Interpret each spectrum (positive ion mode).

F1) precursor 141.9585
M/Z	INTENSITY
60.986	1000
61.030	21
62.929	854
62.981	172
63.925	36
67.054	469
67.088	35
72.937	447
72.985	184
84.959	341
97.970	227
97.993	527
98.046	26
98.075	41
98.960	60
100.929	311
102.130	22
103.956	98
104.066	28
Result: Reads as inorganic or metal-containing ion. (p = 0.80). It comes off at 10.8 min.

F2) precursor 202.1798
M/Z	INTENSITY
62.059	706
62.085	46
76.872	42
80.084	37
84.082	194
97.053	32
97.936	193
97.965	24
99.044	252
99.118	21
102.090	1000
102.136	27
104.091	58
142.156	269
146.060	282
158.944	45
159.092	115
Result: [M+H]+ of C11H23NO2, probably 4-Hydroxy-1-(2-hydroxyethyl)-2,2,6,6-tetramethylpiperidine, CC1(C)CC(O)CC(C)(C)N1CCO. It comes off at 10.7 min.

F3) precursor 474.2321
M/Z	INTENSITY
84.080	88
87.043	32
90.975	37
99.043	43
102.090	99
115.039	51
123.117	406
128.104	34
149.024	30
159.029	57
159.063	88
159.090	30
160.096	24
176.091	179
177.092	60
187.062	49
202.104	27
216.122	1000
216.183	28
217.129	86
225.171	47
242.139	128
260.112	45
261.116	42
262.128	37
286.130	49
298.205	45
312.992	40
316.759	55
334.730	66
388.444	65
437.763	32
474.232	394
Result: Fragments with one fitting formula: 123.117 C9H15+, 115.039 C5H7O3+. It comes off at 10.7 min.

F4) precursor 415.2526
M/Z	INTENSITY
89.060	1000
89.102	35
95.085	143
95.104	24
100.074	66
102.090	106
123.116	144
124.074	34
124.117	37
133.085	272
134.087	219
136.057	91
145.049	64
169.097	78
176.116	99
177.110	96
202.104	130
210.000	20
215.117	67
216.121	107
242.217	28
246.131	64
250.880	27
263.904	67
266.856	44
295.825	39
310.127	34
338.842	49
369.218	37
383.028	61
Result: [M+H]+ of C18H38O10, probably Nonaethylene glycol, OCCOCCOCCOCCOCCOCCOCCOCCOCCO. (p = 0.83). It comes off at 10.8 min.
Candidates for C18H38O10 [M+H]+, with the chance of each: 0.83 Nonaethylene glycol, OCCOCCOCCOCCOCCOCCOCCOCCOCCO; 0.17 not listed
Peak assignments: 89.060 C4H9O2+ (piece *CCOCCO); 95.085 C7H11+; 123.116 C9H15+; 145.049 C6H9O4+

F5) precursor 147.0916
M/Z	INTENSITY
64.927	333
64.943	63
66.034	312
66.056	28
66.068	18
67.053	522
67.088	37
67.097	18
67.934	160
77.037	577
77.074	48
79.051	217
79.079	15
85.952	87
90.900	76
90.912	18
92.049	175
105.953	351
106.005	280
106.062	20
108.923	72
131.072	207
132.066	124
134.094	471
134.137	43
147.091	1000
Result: Ion formula probably C9H11N2+. It comes off at 10.6 min.

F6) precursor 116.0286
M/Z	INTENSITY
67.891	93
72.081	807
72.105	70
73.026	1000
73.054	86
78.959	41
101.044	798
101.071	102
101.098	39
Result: Unassigned. It comes off at 10.8 min.

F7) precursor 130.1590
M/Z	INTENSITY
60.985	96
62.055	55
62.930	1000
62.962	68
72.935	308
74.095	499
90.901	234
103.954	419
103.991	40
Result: Ion formula probably C8H20N+. Some main peaks are unassigned, so the spectrum may be mixed. It comes off at 10.8 min.

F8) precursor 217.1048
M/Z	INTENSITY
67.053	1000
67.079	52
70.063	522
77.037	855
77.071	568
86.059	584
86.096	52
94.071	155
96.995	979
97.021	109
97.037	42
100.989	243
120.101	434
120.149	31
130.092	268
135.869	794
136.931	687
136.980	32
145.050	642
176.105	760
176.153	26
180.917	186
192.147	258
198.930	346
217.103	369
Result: Fragments with one fitting formula: 86.096 C5H12N+, 77.071 C2H9N2O+. It comes off at 10.7 min.

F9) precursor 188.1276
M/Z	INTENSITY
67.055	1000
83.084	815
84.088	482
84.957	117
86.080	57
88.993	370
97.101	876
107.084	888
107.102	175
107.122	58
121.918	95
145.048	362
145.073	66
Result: Ion formula probably C9H18NO3+. It comes off at 10.8 min.

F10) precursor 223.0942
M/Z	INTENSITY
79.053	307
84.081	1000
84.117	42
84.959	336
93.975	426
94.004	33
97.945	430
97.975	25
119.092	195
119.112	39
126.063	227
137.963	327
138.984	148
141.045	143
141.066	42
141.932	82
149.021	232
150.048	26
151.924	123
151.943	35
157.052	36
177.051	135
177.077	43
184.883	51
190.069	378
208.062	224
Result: Losses from the precursor: C2H6O to 177.051. Fragments with one fitting formula: 141.045 C9H5N2+, 84.081 C5H10N+. It comes off at 10.7 min.

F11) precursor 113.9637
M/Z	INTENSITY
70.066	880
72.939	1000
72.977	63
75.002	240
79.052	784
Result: Reads as inorganic or metal-containing ion. A better scan would help confirm this. (p = 0.78). It comes off at 10.9 min.

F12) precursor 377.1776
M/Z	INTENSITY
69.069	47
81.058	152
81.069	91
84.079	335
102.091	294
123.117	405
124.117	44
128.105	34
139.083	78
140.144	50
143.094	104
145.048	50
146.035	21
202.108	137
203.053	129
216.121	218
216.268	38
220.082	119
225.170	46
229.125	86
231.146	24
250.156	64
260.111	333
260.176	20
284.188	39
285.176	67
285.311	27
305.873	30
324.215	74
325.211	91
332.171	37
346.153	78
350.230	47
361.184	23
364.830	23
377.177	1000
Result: Fragments with one fitting formula: 123.117 C9H15+, 81.069 C6H9+, 69.069 C5H9+. It comes off at 10.9 min.

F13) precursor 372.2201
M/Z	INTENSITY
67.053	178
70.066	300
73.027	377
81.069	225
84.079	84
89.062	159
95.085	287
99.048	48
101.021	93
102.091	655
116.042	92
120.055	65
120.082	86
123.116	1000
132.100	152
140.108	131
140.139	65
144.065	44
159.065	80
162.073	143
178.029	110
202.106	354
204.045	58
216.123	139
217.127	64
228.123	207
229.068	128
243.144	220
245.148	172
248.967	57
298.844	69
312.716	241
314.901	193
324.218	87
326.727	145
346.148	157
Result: Ion formula probably C19H34NO4S+. (p = 0.78). It comes off at 10.9 min.
Candidates for C19H33NO4S [M+H]+, with the chance of each: 0.10 CC1C(=O)CCCCCCCCCC2C1(N1CCOCC1)CS2(=O)=O; 0.90 not listed
Peak assignments: 70.066 C4H8N+; 81.069 C6H9+; 95.085 C7H11+; 102.091 C5H12NO+; 120.082 C8H10N+; 123.116 C9H15+; 144.065 C6H10NO3+; 159.065 C7H11O4+; 216.123 C10H18NO4+; 228.123 C11H18NO4+; 324.218 C18H30NO4+

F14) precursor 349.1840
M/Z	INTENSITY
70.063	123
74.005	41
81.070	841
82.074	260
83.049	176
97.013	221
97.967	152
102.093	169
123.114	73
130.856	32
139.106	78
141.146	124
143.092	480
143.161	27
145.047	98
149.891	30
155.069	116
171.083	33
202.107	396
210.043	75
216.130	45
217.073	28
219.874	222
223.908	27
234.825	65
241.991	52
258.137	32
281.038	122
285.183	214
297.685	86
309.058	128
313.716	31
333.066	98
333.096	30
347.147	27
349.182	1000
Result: Fragments with one fitting formula: 143.092 C5H11N4O+, 81.070 C6H9+. It comes off at 10.9 min.

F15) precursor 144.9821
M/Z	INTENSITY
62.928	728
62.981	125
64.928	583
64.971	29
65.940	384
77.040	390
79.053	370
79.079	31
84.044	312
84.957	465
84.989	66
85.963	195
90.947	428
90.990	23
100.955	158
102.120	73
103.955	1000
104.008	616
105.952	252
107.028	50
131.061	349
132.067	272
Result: Reads as inorganic or metal-containing ion. (p = 0.80). It comes off at 10.9 min.

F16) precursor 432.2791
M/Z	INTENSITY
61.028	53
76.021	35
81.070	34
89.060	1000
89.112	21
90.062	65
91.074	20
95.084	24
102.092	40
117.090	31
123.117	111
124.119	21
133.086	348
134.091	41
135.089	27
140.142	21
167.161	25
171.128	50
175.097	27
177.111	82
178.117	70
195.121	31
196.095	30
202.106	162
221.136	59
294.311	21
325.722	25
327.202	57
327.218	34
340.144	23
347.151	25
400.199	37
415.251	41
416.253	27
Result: [M+NH4]+ of C18H38O10, probably Nonaethylene glycol, OCCOCCOCCOCCOCCOCCOCCOCCOCCO. Class: Organooxygen compounds. (p = 0.79). It comes off at 10.7 min.
Candidates for C18H38O10 [M+NH4]+, with the chance of each: 0.79 Nonaethylene glycol, OCCOCCOCCOCCOCCOCCOCCOCCOCCO; 0.21 not listed
Peak assignments: 61.028 C2H5O2+; 89.060 C4H9O2+ (piece *CCOCCO); 123.117 C9H15+; 133.086 C6H13O3+ (piece *CCOCCOCCO); 327.202 C14H31O8+ (piece *OCCOCCOCCOCCOCCOCCOCCO)

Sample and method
Species: Homo sapiens
Instrument: 6540 Q-TOF LC/MS
Material: MAIT cells (CD161+ TCR Va7.2+), intracellular extract
Time: 16 h
Treatment: unstimulated control
Project: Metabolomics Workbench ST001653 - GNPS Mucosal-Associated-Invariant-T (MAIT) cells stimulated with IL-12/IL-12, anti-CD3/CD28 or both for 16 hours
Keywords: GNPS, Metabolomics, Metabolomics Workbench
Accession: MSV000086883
